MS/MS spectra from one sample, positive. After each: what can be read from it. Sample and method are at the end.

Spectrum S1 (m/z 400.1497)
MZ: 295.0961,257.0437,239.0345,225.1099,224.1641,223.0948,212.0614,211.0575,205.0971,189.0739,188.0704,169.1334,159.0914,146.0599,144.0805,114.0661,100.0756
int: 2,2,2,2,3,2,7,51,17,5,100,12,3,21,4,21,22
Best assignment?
Small ions: 114.0661 C4H8N3O+, 100.0756 C5H10NO+. Candidate ion formulas, none certain: C20H22N3O6+ (score 0.74, explains 95%). Top candidate: [M+H]+ of C20H21N3O6. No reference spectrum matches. RT 0.9 min.

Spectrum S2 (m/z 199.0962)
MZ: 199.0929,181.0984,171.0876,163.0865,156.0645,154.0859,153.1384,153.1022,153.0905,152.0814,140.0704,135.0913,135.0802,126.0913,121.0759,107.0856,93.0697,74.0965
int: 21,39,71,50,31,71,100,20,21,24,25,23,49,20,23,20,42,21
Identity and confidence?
Neutral losses: CH2O2 to 153.0905, CH2O2 + H2O to 135.0802. Small ions: 152.0814 C7H10N3O+, 135.0913 C8H11N2+, 121.0759 C7H9N2+, 107.0856 C8H11+, 93.0697 C7H9+. Formula: undetermined. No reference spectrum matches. RT 0.9 min.

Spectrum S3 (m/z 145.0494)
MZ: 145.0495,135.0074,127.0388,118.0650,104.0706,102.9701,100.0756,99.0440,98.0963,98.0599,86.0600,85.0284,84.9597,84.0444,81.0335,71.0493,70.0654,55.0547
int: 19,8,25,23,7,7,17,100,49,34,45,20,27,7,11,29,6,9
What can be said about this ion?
Neutral losses: H2O to 127.0388, CH2O2 to 99.0440, C2H4O2 to 85.0284, C2H2O3 to 71.0493. Assigned ions: 127.0388 C6H7O3+, 99.0440 C5H7O2+, 85.0284 C4H5O2+, 81.0335 C5H5O+, 71.0493 C4H7O+, 55.0547 C4H7+. The ion is C6H9O4+. RT 1.0 min.

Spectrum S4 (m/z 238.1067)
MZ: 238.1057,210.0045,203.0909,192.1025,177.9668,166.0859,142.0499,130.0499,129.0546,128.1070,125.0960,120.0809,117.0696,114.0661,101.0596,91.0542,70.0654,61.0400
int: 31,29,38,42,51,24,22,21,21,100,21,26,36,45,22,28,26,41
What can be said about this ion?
Neutral losses: CH2O2 to 192.1025. C12H16NO4+; most likely C12H15NO4 as [M+H]+. No structure assigned. (p = 0.87). RT 0.9 min.

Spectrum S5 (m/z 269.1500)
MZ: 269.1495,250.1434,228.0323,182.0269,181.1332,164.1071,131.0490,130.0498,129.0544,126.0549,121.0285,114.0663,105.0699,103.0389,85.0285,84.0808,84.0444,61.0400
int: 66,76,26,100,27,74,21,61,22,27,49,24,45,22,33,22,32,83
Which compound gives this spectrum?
C13H21N2O4+; most likely C13H20N2O4 as [M+H]+. No structure assigned. Likely class: Carboxylic acids and derivatives. (p = 0.76). RT 1.0 min.

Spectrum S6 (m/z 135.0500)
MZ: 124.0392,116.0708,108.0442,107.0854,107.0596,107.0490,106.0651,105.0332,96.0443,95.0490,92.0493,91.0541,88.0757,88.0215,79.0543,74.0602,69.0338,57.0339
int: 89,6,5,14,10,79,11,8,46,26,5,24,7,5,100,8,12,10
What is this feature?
Formula: undetermined. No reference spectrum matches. RT 0.9 min.

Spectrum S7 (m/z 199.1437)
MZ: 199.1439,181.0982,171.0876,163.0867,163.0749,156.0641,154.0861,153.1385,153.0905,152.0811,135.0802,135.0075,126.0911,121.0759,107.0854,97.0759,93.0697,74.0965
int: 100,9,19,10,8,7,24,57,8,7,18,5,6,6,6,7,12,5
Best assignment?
Neutral losses: C2H7N to 154.0861, CH2O2 to 153.1385. The ion is C10H19N2O2+. (p = 0.94). RT 1.0 min.
Possible structures (probability): Homoveratrylamine, COc1ccc(CCN)cc1OC as [M+NH4]+ 0.30; 2-(3-cyanopropylamino)-4-methylpentanoic acid, CC(C)CC(NCCCC#N)C(=O)O as [M+H]+ 0.15; none of these 0.55

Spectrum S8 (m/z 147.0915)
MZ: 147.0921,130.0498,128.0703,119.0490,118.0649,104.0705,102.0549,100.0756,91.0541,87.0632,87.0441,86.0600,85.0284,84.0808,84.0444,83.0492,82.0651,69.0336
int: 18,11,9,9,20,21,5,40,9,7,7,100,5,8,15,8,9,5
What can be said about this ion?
Ion formula probably C9H11N2+. The call may need more than this one scan. Much of the strong signal is not assigned to this ion. RT 1.0 min.

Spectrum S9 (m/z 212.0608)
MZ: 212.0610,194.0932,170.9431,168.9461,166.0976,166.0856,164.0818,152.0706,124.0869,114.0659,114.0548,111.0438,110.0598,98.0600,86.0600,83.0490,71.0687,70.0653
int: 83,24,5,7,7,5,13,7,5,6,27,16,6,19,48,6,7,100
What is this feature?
Small ions: 152.0706 C8H10NO2+, 124.0869 C6H10N3+, 70.0653 C4H8N+. Possible markers: 70.0653 (proline immonium). Candidate ion formulas, none certain: C7H10N5OS+ (score 0.10, explains 53%). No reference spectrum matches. RT 0.9 min.

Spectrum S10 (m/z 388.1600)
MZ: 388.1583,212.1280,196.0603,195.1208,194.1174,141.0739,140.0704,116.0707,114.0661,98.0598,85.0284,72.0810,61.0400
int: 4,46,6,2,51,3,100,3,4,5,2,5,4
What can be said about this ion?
Neutral losses: C6H8O6 to 212.1280. Small ions: 140.0704 C7H10NO2+. Candidate ion formulas, none certain: C14H28N3NaO6P+ (score 0.10, explains 91%). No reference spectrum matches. RT 0.9 min.

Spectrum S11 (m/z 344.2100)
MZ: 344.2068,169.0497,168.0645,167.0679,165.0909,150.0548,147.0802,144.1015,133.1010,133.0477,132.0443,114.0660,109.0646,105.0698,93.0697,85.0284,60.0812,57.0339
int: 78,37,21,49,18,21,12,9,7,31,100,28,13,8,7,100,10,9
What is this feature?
Small ions: 114.0660 C4H8N3O+, 105.0698 C8H9+, 85.0284 C4H5O2+, 60.0812 C3H10N+, 57.0339 C3H5O+. Possible markers: 85.0284 (the acylcarnitine marker). Formula: undetermined. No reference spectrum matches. RT 1.0 min.

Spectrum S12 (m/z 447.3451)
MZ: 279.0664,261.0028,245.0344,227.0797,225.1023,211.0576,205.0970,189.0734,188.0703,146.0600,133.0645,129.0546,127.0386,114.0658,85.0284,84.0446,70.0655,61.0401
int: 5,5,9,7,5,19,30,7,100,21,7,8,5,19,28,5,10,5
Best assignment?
Small ions: 129.0546 C6H9O3+, 114.0658 C4H8N3O+, 85.0284 C4H5O2+, 84.0446 C4H6NO+, 70.0655 C4H8N+. Formula: undetermined. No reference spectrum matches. RT 0.9 min.

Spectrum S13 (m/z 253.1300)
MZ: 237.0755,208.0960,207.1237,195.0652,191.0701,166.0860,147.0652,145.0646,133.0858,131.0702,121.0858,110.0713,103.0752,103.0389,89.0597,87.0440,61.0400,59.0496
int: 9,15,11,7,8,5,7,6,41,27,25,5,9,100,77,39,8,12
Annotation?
Neutral losses: CH2O2 to 207.1237. Small ions: 133.0858 C6H13O3+, 131.0702 C6H11O3+, 103.0389 C4H7O3+, 89.0597 C4H9O2+, 87.0440 C4H7O2+. Possible markers: 133.0858 (polyethylene glycol unit), 89.0597 (polyethylene glycol unit). Candidate ion formulas, none certain: C11H17N4O3+ (score 0.31, explains 84%). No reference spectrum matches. RT 0.9 min.

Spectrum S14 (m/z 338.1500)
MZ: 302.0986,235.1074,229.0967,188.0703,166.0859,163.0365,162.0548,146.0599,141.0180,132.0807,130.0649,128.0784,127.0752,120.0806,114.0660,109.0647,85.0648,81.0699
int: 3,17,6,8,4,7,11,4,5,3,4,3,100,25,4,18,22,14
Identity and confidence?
Candidate ion formulas, none certain: C16H21FN3O4+ (score 0.78, explains 90%); C19H20N3O3+ (score 0.21, explains 87%). Top candidate: [M+H]+ of C16H20FN3O4. Under C16H21FN3O4+: fragments: 235.1074 C12H15N2O3+, 127.0752 C7H11O2+, 120.0806 C8H10N+, 109.0647 C7H9O+, 85.0648 C5H9O+, 81.0699 C6H9+. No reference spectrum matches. RT 0.9 min.

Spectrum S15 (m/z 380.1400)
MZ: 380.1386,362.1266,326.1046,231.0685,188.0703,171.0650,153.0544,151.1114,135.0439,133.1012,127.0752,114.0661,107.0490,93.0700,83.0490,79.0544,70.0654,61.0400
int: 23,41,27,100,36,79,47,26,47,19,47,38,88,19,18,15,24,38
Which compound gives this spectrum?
Candidate ion formulas, none certain: C18H20F2N3O4+ (score 0.67, explains 95%). Top candidate: [M+H]+ of C18H19F2N3O4. Under C18H20F2N3O4+: assigned ions: 171.0650 C8H11O4+, 153.0544 C8H9O3+, 135.0439 C8H7O2+, 127.0752 C7H11O2+, 114.0661 C4H8N3O+, 107.0490 C7H7O+. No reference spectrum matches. RT 0.9 min.

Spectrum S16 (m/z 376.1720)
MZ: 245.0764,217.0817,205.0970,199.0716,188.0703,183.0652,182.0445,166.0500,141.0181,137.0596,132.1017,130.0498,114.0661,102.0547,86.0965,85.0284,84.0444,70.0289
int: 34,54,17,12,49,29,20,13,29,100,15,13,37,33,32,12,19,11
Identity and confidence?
Fragment formulas: 245.0764 C9H13N2O6+, 217.0817 C8H13N2O5+, 188.0703 C11H10NO2+, 137.0596 C8H9O2+, 114.0661 C4H8N3O+, 102.0547 C4H8NO2+. [M+H]+ of C15H25N3O8; a weak lead is Leu-Asp-Glu, CC(C)CC(N)C(=O)NC(CC(=O)O)C(=O)NC(CCC(=O)O)C(=O)O or something close to it. Likely class: Polypeptides. (p = 0.51). RT 0.9 min.

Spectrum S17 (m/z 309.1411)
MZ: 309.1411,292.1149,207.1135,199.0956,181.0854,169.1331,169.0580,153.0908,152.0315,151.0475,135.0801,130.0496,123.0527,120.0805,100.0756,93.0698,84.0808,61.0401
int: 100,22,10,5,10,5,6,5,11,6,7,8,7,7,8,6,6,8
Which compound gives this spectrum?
Neutral losses: NH3 to 292.1149. Fragment formulas: 292.1149 C13H19NNaO5+, 207.1135 C11H15N2O2+, 181.0854 C10H13O3+, 152.0315 C5H7NNaO3+, 130.0496 C5H8NO3+, 100.0756 C5H10NO+. C13H22N2NaO5+; most likely C13H22N2O5 as [M+Na]+. No structure assigned. (p = 0.76). RT 1.0 min.

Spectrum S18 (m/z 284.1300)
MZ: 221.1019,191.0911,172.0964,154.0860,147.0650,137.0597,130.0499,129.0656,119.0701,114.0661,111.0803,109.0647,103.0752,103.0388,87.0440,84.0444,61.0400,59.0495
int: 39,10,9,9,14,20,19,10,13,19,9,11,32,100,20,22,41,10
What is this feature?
Small ions: 130.0499 C5H8NO3+, 119.0701 C5H11O3+, 103.0388 C4H7O3+, 87.0440 C4H7O2+, 84.0444 C4H6NO+. Possible markers: 84.0444 (glutamate or glutamine fragment). Formula: undetermined. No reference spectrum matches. RT 0.9 min.

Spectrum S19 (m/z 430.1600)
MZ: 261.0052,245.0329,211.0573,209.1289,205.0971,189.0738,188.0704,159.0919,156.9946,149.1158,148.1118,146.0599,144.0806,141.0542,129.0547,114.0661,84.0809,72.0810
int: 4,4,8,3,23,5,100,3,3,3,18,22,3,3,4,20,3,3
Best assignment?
Small ions: 148.1118 C10H14N+, 114.0661 C4H8N3O+. Formula: undetermined. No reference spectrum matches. RT 0.9 min.

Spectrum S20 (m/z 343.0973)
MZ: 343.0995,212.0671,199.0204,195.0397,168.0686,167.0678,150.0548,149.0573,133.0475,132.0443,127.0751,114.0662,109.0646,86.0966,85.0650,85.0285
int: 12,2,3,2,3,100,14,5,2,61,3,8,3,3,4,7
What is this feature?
C13H20NaO9+; most likely C13H20O9 as [M+Na]+. No structure assigned. (p = 0.78). RT 1.0 min.

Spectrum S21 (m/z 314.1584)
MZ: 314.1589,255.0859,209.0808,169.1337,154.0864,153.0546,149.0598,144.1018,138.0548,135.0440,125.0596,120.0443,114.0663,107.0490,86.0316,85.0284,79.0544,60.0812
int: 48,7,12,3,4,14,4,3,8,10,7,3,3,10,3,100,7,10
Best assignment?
C15H24NO6+; most likely C15H23NO6 as [M+H]+. No structure assigned. (p = 0.93). RT 1.0 min.

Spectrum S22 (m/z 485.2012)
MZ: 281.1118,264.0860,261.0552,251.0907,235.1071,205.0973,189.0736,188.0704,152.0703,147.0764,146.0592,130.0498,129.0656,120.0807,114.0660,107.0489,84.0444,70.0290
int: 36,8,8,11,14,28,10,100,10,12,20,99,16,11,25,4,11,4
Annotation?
C24H29N4O7+; most likely C24H28N4O7 as [M+H]+. No structure assigned. Likely class: Carboxylic acids and derivatives. (p = 0.74). RT 0.9 min.

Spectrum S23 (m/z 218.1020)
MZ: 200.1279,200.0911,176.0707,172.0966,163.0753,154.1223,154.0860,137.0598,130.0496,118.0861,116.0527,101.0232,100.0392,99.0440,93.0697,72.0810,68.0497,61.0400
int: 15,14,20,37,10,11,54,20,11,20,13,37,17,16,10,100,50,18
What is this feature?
Neutral losses: H2O to 200.0911, CH2O2 to 172.0966, CH2O2 + H2O to 154.0860. Tentatively 2-(3-carboxypropanoylamino)-3-methylbutanoic acid, CC(C)C(NC(=O)CCC(=O)O)C(=O)O (C9H15NO5, [M+H]+). (p = 0.67). RT 0.9 min.
Possible structures for C9H15NO5 [M+H]+ (probability): 2-(3-carboxypropanoylamino)-3-methylbutanoic acid, CC(C)C(NC(=O)CCC(=O)O)C(=O)O 0.67; N-(3-carboxypropanoyl)-norvaline, CCCC(NC(=O)CCC(=O)O)C(=O)O 0.04; none of these 0.29

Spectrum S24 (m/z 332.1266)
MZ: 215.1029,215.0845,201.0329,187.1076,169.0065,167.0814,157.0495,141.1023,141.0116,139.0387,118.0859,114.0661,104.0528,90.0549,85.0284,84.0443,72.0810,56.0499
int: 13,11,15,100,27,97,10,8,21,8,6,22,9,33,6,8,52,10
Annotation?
Ion formula probably C13H22N3O5S+. (p = 0.77). RT 0.9 min.

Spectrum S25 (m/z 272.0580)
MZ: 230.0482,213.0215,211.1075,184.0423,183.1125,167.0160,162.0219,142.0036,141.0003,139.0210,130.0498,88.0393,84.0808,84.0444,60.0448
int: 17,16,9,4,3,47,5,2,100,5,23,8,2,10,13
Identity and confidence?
Neutral losses: C2H2O to 230.0482. Ion formula probably C11H14NO5S+. Another ion of the same compound would help confirm this. (p = 0.57). RT 0.9 min.

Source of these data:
Species: Homo sapiens
Acquired on: Q Exactive
Preparation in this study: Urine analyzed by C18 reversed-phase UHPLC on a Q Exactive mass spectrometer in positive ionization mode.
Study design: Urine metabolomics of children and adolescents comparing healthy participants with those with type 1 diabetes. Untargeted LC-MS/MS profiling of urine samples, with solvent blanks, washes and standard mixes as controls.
Sample: method: C18 RP-UHPLC positive mode, Q Exactive; material: urine; clinical group: type 1 diabetes
Study: SEED Grants - - Urine
MassIVE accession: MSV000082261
